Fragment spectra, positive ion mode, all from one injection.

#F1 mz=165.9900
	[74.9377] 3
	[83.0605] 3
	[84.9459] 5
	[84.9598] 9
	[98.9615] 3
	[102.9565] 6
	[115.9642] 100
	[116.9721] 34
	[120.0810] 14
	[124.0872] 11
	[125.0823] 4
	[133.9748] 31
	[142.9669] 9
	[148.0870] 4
Reads as inorganic or metal-containing ion. Retention time: 7.5 min.

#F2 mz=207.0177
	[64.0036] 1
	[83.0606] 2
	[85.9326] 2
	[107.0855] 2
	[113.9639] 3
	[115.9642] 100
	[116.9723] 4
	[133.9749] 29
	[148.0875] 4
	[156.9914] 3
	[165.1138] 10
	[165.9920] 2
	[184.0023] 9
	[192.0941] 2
Reads as inorganic or metal-containing ion. A better scan would help confirm this. Retention time: 7.5 min.

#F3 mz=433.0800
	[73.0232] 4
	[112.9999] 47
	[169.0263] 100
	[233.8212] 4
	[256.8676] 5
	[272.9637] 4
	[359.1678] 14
Candidate ion formulas, none certain: C11H22NaO16+, score 0.10. Retention time: 7.5 min.

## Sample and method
Sample origin: Mus musculus
MS platform: Q Exactive
Sample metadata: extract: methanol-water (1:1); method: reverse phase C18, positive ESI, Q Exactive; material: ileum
Study: ABX 3D Mouse Plates 1-16
